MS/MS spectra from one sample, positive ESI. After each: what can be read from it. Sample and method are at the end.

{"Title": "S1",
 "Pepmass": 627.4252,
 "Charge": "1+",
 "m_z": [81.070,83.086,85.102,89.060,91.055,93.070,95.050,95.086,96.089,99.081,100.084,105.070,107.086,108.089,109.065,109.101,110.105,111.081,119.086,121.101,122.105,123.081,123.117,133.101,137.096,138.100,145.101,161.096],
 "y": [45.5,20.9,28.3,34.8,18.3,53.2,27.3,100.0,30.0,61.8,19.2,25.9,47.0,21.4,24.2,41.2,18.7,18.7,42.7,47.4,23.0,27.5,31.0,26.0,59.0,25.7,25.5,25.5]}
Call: Ranked ion formulas (unconfirmed): C38H59O7+ (92% of fragment height). Top candidate: [M+H]+ of C38H58O7. Under C38H59O7+: main product ions: 161.096 C11H13O+, 145.101 C11H13+, 137.096 C9H13O+, 133.101 C10H13+, 123.117 C9H15+, 123.081 C8H11O+, 121.101 C9H13+, 119.086 C9H11+, 111.081 C7H11O+, 109.101 C8H13+, 109.065 C7H9O+, 107.086 C8H11+, 105.070 C8H9+, 99.081 C6H11O+, 95.086 C7H11+, 95.050 C6H7O+, 93.070 C7H9+, 91.055 C7H7+, 85.102 C6H13+, 83.086 C6H11+, 81.070 C6H9+. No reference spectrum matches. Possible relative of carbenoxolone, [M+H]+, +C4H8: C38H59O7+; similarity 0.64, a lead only. Eluted at 13.4 min.

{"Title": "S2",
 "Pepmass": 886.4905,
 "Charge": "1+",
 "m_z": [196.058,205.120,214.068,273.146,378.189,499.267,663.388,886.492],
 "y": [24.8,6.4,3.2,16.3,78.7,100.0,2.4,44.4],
 "ion": ["C7H11NNaO4+","C11H18NaO2+","","C15H22NaO3+","C18H29NNaO6+","C27H40NaO7+","","precursor"]}
Call: Ion C46H73NNaO14+, likely [M+Na]+ of C46H73NO14; structure open. Class: Macrolides and analogues. Eluted at 13.4 min.
Chance of each structure for C46H73NO14 [M+Na]+: CC=CC1OC(O)(C(C)C(O)C(C)C2OC(=O)C(OC)=CC(C)=CC(C)C(O)C(CC)C(=O)C(C)CC(C)=CC=CC2OC)CC(OC2CC(O)C(OC(N)=O)C(C)O2)C1C (in silico) (0.16) | none of these (0.84)

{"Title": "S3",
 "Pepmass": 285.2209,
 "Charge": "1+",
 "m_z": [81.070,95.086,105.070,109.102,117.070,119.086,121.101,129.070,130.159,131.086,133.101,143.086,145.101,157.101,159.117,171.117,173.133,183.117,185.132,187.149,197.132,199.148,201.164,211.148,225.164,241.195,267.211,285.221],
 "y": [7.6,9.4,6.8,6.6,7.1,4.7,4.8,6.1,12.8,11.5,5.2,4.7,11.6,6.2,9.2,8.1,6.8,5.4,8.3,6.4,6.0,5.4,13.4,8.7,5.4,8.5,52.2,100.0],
 "ion": ["C6H9+","C7H11+","C8H9+","C8H13+","C9H9+","C9H11+","C9H13+","C10H9+","","C10H11+","C10H13+","C11H11+","C11H13+","C12H13+","C12H15+","C13H15+","C13H17+","C14H15+","C14H17+","C14H19+ loss of C6H10O","C15H17+ loss of C5H12O","C15H19+ loss of C5H10O","C15H21+ loss of C5H8O","C16H19+ loss of C4H10O","C17H21+ loss of C3H8O","C18H25+ loss of C2H4O","C20H27+ loss of H2O","precursor"]}
Call: Tentatively the lipid FA 20:5 (C20H30O2, [M+H-H2O]+). Eluted at 13.4 min.

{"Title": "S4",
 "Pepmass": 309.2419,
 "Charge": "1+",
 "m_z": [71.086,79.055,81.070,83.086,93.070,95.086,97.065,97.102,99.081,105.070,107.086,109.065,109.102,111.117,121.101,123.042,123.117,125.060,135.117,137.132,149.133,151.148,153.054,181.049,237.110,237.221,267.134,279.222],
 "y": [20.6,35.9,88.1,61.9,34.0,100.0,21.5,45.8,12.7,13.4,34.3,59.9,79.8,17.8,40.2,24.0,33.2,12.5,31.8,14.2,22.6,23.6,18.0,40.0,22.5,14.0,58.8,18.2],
 "ion": ["C5H11+","C6H7+","C6H9+","C6H11+","C7H9+","C7H11+","C6H9O+","C7H13+","C6H11O+","C8H9+","C8H11+","C7H9O+","C8H13+","C8H15+","C9H13+","","C9H15+","C7H9O2+","C10H15+","C10H17+","C11H17+","C11H19+","C8H9O3+","","","C16H29O+ loss of C3H4O2","",""]}
Call: Tentatively the lipid MG 16:2 (C19H34O4, [M+H-H2O]+). Eluted at 13.4 min.

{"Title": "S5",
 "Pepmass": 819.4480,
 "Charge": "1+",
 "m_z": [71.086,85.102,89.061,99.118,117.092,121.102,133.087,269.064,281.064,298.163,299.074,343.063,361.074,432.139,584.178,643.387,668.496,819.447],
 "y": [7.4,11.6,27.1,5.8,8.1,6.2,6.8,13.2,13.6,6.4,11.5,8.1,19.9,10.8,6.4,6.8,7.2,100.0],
 "ion": ["C5H11+","C6H13+","C4H9O2+","C7H15+","C6H13O2+","C9H13+","C6H13O3+","C10H14NaO7+","C11H14NaO7+","","C11H16NaO8+","C12H16NaO10+","C12H18NaO11+","C20H25NaO9+•","","C37H55O9+","","precursor"]}
Call: Tentative composition C42H68NaO14+. This scan alone may not settle the call. Eluted at 13.4 min.
Chance of each structure for C42H68O14 [M+Na]+: Soyasaponin III, CC1(C)CC(O)C2(C)CCC3(C)C(=CCC4C5(C)CCC(OC6OC(C(=O)O)C(O)C(O)C6OC6OC(CO)C(O)C(O)C6O)C(C)(CO)C5CCC43C)C2C1 (0.18) | CC1(C)CC2C3=CCC4C5(C)CCC(OC6OC(C(=O)O)C(O)C(O)C6OC6OC(CO)C(O)C(O)C6O)C(C)(CO)C5CCC4(C)C3(C)CCC2(C)CC1O (0.03) | none of these (0.79)

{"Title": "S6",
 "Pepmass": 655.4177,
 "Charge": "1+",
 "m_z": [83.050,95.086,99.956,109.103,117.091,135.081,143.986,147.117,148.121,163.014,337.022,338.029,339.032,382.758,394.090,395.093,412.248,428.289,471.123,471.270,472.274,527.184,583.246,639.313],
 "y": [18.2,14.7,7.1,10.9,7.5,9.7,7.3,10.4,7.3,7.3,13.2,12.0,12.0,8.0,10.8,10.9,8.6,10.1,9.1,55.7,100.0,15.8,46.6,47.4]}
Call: Tentative composition C37H60NaO8+. This scan alone may not settle the call. Much of the strong signal is not assigned to this ion. Eluted at 13.5 min.

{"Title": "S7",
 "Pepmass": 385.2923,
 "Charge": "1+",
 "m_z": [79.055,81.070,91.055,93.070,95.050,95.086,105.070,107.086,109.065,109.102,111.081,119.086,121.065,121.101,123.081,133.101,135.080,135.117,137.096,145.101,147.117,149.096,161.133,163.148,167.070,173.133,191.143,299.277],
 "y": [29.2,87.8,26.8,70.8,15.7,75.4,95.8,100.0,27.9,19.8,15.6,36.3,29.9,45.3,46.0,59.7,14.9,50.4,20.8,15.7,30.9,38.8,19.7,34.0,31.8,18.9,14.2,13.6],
 "ion": ["C6H7+","C6H9+","C7H7+","C7H9+","C6H7O+","C7H11+","C8H9+","C8H11+","C7H9O+","C8H13+","C7H11O+","C9H11+","C8H9O+","C9H13+","C8H11O+","C10H13+","C9H11O+","C10H15+","C9H13O+","C11H13+","C11H15+","C10H13O+","C12H17+","C12H19+","","C13H17+","C13H19O+",""]}
Call: Tentatively 3,6,9,12-Tetraoxatetracosan-1-ol, CCCCCCCCCCCCOCCOCCOCCOCCO or a related isomer (C20H42O5, [M+Na]+). Another ion of the same compound would help confirm this. Eluted at 13.5 min.

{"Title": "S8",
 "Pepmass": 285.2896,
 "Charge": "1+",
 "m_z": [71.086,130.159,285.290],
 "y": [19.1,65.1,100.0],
 "ion": ["C5H11+","C8H20N+","precursor"]}
Call: Ion C17H37N2O+, likely [M+H]+ of C17H36N2O; structure open. Class: Organic carbonic acids and derivatives. Eluted at 13.5 min.

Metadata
Acquired on: Q Exactive
Extract: methanol
Run type: medium control
Medium: MYM
Data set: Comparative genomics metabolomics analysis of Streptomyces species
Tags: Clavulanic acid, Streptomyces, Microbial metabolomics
